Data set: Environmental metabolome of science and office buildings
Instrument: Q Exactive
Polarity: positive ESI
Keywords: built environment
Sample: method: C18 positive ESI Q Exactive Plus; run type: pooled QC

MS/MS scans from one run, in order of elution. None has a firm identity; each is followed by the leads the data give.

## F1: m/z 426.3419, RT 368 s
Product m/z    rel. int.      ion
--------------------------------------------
57.070         14             C4H9+
69.070         3
71.086         34             C5H11+
72.089         1
73.065         5              C4H9O+
83.085         1
85.101         20             C6H13+
87.044         3
89.060         100            C4H9O2+
90.063         3
107.070        2
117.091        2
127.148        3
130.086        2
133.086        43             C6H13O3+
134.089        2
171.174        4
177.112        15             C8H17O4+
195.122        2
215.200        9              C13H27O2+
221.139        2
239.149        2
259.227        4
283.175        11             C12H27O7+
365.290        1
409.316        24             C21H45O7+ loss of NH3
410.319        4
What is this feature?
Tentatively CCCCCCCCCOCCOCCOCCOCCOCCOCCO or a related isomer (C21H44O7, [M+NH4]+).
Possible structures for C21H44O7 [M+NH4]+ (probability): CCCCCCCCCOCCOCCOCCOCCOCCOCCO (37%); CC(C)CCCCCCOCCOCCOCCOCCOCCOCCO (in silico) (4%); none of these (59%)

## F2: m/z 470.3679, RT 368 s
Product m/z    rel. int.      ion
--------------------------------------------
57.070         15             C4H9+
69.070         3
71.086         35             C5H11+
73.065         6              C4H9O+
83.086         1
85.101         21             C6H13+
87.044         3
89.060         100            C4H9O2+
90.063         2
107.070        1
117.091        5              C6H13O2+
127.148        4
130.086        2
133.086        52             C6H13O3+
134.089        2
171.174        5              C11H23O+
177.112        18             C8H17O4+
212.201        1
215.200        11             C13H27O2+
221.138        4
239.149        2
259.227        6
283.175        3
327.201        9              C14H31O8+
453.342        23             C23H49O8+ loss of NH3
454.345        3
470.368        2              C23H52NO8+ (precursor)
Identity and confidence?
Tentatively CCCCCCCCCOCCOCCOCCOCCOCCOCCOCCO or a related isomer (C23H48O8, [M+NH4]+). Likely class: Organooxygen compounds.
Possible structures for C23H48O8 [M+NH4]+ (probability): CCCCCCCCCOCCOCCOCCOCCOCCOCCOCCO (41%); CCC(C)CCCCCOCCOCCOCCOCCOCCOCCOCCO (in silico) (3%); CC(C)CCCCCCOCCOCCOCCOCCOCCOCCOCCO (in silico) (3%); none of these (53%)

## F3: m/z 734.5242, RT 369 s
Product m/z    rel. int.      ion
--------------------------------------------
57.070         18             C4H9+
59.049         12             C3H7O+
69.070         3
71.086         37             C5H11+
73.065         10             C4H9O+
83.085         1
85.101         18             C6H13+
87.044         13             C4H7O2+
89.060         100            C4H9O2+
90.063         3
107.070        3
117.091        13             C6H13O2+
127.148        3
130.086        5
131.070        3
133.086        49             C6H13O3+
134.089        2
161.117        2
171.174        3
175.096        2
177.112        18             C8H17O4+
212.201        2
215.200        7              C13H27O2+
221.138        3
259.227        4              C15H31O3+
283.174        2
717.499        3
734.531        4              C35H76NO14+ (precursor)
Annotation?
Tentatively CCCCCCCCCOCCOCCOCCOCCOCCOCCOCCOCCOCCOCCOCCOCCOCCO or a related isomer (C35H72O14, [M+NH4]+). Likely class: Organooxygen compounds.
Possible structures for C35H72O14 [M+NH4]+ (probability): CCCCCCCCCOCCOCCOCCOCCOCCOCCOCCOCCOCCOCCOCCOCCOCCO (40%); none of these (60%)

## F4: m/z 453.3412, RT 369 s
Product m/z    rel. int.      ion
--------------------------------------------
57.070         19             C4H9+
69.070         4
71.086         37             C5H11+
73.065         7              C4H9O+
83.085         3
85.101         22             C6H13+
87.044         4              C4H7O2+
89.060         100            C4H9O2+
90.063         3
95.086         2
107.070        3
117.091        4
127.148        3
130.086        7
133.086        47             C6H13O3+
134.089        2
163.112        2
171.174        3
177.112        11             C8H17O4+
212.201        2
215.200        5              C13H27O2+
227.127        3
259.227        2
283.175        2
327.201        3
409.315        2
435.327        2
453.339        6              C23H49O8+ (precursor)
What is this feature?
Tentatively CCCCCCCCCOCCOCCOCCOCCOCCOCCOCCO (C23H48O8, [M+H]+).
Possible structures for C23H48O8 [M+H]+ (probability): CCCCCCCCCOCCOCCOCCOCCOCCOCCOCCO (55%); CC(C)CCCCCCOCCOCCOCCOCCOCCOCCOCCO (in silico) (3%); none of these (42%)

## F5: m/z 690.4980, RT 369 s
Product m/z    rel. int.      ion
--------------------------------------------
57.070         16             C4H9+
59.049         2
69.070         3
71.086         35             C5H11+
73.065         8              C4H9O+
83.085         2
85.101         18             C6H13+
87.044         11             C4H7O2+
89.060         100            C4H9O2+
90.063         2
107.070        3
117.091        9              C6H13O2+
127.148        3
130.086        6
131.070        3
133.086        52             C6H13O3+
134.089        2
161.117        2
171.174        4
175.096        2
177.112        19             C8H17O4+
212.201        2
215.200        9              C13H27O2+
221.138        4              C10H21O5+
259.227        6              C15H31O3+
283.175        2
673.471        4
690.501        5              C33H72NO13+ (precursor)
What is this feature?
Tentatively CCCCCCCCCOCCOCCOCCOCCOCCOCCOCCOCCOCCOCCOCCOCCO (C33H68O13, [M+NH4]+). Likely class: Organooxygen compounds.
Possible structures for C33H68O13 [M+NH4]+ (probability): CCCCCCCCCOCCOCCOCCOCCOCCOCCOCCOCCOCCOCCOCCOCCO (53%); none of these (47%)

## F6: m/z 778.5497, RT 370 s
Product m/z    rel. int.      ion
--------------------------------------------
57.070         18             C4H9+
59.049         2
69.070         3
71.086         36             C5H11+
73.065         9              C4H9O+
83.085         2
85.101         19             C6H13+
87.044         15             C4H7O2+
89.060         100            C4H9O2+
90.063         2
107.070        3
117.091        9              C6H13O2+
127.148        2
130.086        6
131.070        4              C6H11O3+
133.086        49             C6H13O3+
134.089        2
161.117        2
171.174        3
175.096        3
177.112        17             C8H17O4+
212.201        2
215.200        8              C13H27O2+
221.138        4
259.227        4              C15H31O3+
283.175        2
761.525        2
778.553        3              C37H80NO15+ (precursor)
What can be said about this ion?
Tentatively CCCCCCCCCOCCOCCOCCOCCOCCOCCOCCOCCOCCOCCOCCOCCOCCOCCO or a related isomer (C37H76O15, [M+NH4]+).
Possible structures for C37H76O15 [M+NH4]+ (probability): CCCCCCCCCOCCOCCOCCOCCOCCOCCOCCOCCOCCOCCOCCOCCOCCOCCO (38%); none of these (62%)

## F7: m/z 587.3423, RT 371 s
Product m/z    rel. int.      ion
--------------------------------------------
55.054         10             C4H7+
59.049         12             C3H7O+
67.054         22             C5H7+
71.086         10             C5H11+
81.070         7              C6H9+
83.085         14             C6H11+
89.060         27             C4H9O2+
93.070         7              C7H9+
97.101         41             C7H13+
107.085        14             C8H11+
109.101        31             C8H13+
125.096        68             C8H13O+
133.086        13             C6H13O3+
135.080        7              C9H11O+
153.091        11             C9H13O2+
171.101        12             C9H15O3+
173.117        11             C9H17O3+
189.112        75             C9H17O4+
199.169        26             C12H23O2+
227.127        100            C12H19O4+
228.132        7
381.227        15             C21H33O6+
397.222        30             C21H33O7+
399.237        52             C21H35O7+
400.240        7
415.233        27             C21H35O8+
551.321        13             C30H47O9+ loss of 2 H2O
569.331        24             C30H49O10+ loss of H2O
Best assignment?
Best ion formula, uncertain: C30H51O11+.

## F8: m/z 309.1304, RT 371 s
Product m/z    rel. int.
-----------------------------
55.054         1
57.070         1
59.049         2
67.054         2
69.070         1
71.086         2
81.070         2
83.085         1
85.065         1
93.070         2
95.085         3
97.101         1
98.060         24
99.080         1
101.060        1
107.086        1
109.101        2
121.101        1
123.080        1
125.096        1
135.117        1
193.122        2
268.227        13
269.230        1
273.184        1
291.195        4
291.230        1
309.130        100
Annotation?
Best ion formula, uncertain: C14H22NaO6+. Another ion of the same compound would help confirm this.

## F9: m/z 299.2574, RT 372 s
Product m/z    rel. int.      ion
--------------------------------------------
55.055         6              C4H7+
57.070         15             C4H9+
67.054         8              C5H7+
69.070         11             C5H9+
71.086         14             C5H11+
81.070         18             C6H9+
83.085         13             C6H11+
85.101         6              C6H13+
95.085         20             C7H11+
97.101         11             C7H13+
99.092         4
100.076        100
101.060        4              C5H9O2+
107.085        5              C8H11+
109.101        12             C8H13+
111.117        5              C8H15+
118.086        9
121.101        4              C9H13+
123.117        7              C9H15+
133.101        4
141.127        4              C9H17O+
147.117        3
155.142        5              C10H19O+
161.132        4              C12H17+
239.237        4
245.225        5              C18H29+ loss of 3 H2O
263.237        5              C18H31O+ loss of 2 H2O
299.258        3              C18H35O3+ (precursor)
What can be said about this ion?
Ion formula C18H35O3+; adduct and structure open.
Possible structures for C18H34O3 [M+H]+ (probability): FA 18:1+1O, CCCCCCCCC1OC1CCCCCCCC(=O)O (8%); 9-Oxooctadecanoic acid, CCCCCCCCCC(=O)CCCCCCCC(=O)O (3%); none of these (89%)

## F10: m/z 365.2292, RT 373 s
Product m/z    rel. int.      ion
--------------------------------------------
57.070         6              C4H9+
59.049         1              C3H7O+
69.070         2              C5H9+
71.086         12             C5H11+
73.065         1              C4H9O+
81.070         2              C6H9+
85.101         6              C6H13+
89.060         23
93.070         1              C7H9+
95.085         2              C7H11+
99.044         1
107.070        1              C4H11O3+
109.101        1              C8H13+
119.085        1              C9H11+
121.040        1
133.086        9
135.080        1
136.075        1
142.938        1
177.112        2
182.081        1
199.169        6              C12H23O2+
215.200        1              C13H27O2+
239.149        2
267.158        1
325.142        2
347.225        1
365.229        100            C19H34NaO5+ (precursor)
Annotation?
Ion C19H34NaO5+, likely [M+Na]+ of C19H34O5; structure open.

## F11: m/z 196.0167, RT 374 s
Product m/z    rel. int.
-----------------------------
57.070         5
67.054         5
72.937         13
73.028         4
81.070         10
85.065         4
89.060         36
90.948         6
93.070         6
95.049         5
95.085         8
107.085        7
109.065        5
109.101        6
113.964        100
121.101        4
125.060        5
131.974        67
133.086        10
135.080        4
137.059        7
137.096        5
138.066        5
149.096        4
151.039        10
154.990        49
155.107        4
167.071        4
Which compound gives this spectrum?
Reads as iron adduct ion (FeC6H10N3O+).

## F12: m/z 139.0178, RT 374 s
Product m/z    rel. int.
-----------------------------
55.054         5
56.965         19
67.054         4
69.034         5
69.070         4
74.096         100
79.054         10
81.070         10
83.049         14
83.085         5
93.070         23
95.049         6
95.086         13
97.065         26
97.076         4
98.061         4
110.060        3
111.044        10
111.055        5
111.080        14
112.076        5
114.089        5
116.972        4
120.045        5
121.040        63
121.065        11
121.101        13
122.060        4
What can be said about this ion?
By mass alone: 55.054 C4H7+.

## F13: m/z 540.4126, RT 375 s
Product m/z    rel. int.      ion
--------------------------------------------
57.034         100            C3H5O+
59.049         30             C3H7O+
67.054         4
69.070         3
71.086         5              C5H11+
81.070         10             C6H9+
83.085         4              C6H11+
89.060         12             C4H9O2+
93.070         5              C7H9+
95.086         6              C7H11+
97.065         5              C6H9O+
97.101         5              C7H13+
99.080         29             C6H11O+
101.096        7              C6H13O+
107.085        6              C8H11+
109.101        5              C8H13+
115.075        16             C6H11O2+
117.091        8              C6H13O2+
125.096        8              C8H13O+
133.086        5              C6H13O3+
153.091        3
157.122        53             C9H17O2+
158.126        3
175.133        5              C9H19O3+
189.112        4
215.164        6              C12H23O3+
227.127        3
409.092        5
Annotation?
Ion C27H58NO9+, likely [M+NH4]+ of C27H54O9; structure open.
Possible structures for C27H54O9 [M+NH4]+ (probability): C=CCOCC(C)OCC(C)OCC(C)OCC(C)OCC(C)OCC(C)OCC(C)OCC(C)O (in silico) (9%); C=CCOC(C)COC(C)COC(C)COC(C)COC(C)COC(C)COC(C)COC(C)CO (in silico) (6%); CCC(C)(C)C(=O)OCCCOCCCOCCCOCCCOCCCOCCCOCCCO (4%); none of these (81%)

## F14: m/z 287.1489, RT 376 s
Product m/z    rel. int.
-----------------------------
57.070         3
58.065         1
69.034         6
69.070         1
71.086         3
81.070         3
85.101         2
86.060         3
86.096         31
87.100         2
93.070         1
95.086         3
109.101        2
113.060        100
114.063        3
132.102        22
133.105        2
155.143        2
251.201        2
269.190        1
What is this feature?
By mass alone: 132.102 C6H14NO2+, 113.060 C6H9O2+, 86.096 C5H12N+, 69.034 C4H5O+.

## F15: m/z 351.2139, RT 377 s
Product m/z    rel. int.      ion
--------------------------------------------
57.070         5              C4H9+
59.049         4              C3H7O+
67.054         3              C5H7+
71.085         6              C5H11+
81.070         5              C6H9+
89.060         5
93.070         5              C7H9+
95.085         7              C7H11+
99.080         3              C6H11O+
107.085        3              C8H11+
109.101        4              C8H13+
121.101        3              C9H13+
125.096        3              C8H13O+
140.038        3
142.938        8
147.116        3              C11H15+
150.067        16             C9H10O2+•
151.111        3              C10H15O+
154.122        4
159.117        4              C12H15+
160.125        7              C12H16+•
175.112        7              C12H15O+
292.227        7
293.211        5              C18H29O3+ loss of H3NaO2
310.238        4
311.126        18
335.278        3
351.213        100            C18H32NaO5+ (precursor)
Identity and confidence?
Best ion formula, uncertain: C18H32NaO5+.

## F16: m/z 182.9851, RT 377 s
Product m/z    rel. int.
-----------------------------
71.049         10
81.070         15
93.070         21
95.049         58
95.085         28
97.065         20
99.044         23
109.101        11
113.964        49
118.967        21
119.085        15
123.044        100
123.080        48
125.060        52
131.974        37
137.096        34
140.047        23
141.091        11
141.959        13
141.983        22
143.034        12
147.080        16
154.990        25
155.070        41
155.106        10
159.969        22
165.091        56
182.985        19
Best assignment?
Reads as inorganic or metal-containing ion. A better scan would help confirm this.

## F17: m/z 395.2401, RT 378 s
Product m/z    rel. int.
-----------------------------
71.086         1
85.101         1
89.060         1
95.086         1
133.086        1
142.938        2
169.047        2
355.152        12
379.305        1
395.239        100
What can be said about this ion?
Best ion formula, uncertain: C20H36NaO6+. A better scan would help confirm this.

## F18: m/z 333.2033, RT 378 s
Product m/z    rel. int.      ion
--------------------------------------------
57.070         3              C4H9+
58.065         1
67.054         1
71.085         3
81.070         3              C6H9+
85.065         1
85.101         2
91.054         6              C7H7+
93.070         3              C7H9+
95.049         1
95.085         5              C7H11+
105.033        5              C7H5O+
105.070        2
107.085        3              C8H11+
109.101        3              C8H13+
119.085        2
120.080        1
121.101        2
133.101        1
135.117        2
149.060        71             C9H9O2+
150.063        11
227.200        12             C14H27O2+
240.269        2
291.193        2
292.224        2
315.234        1
333.203        100            C18H30NaO4+ (precursor)
What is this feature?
Best ion formula, uncertain: C18H30NaO4+. Another ion of the same compound would help confirm this.

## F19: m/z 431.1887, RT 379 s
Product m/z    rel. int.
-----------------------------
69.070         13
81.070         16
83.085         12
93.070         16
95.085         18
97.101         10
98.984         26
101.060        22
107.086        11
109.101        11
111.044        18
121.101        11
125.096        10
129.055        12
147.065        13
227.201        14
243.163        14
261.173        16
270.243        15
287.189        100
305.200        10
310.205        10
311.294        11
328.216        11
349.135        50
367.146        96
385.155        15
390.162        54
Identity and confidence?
Best ion formula, uncertain: C20H31O10+. A better scan would help confirm this. Some main peaks are unassigned, so the spectrum may be mixed.
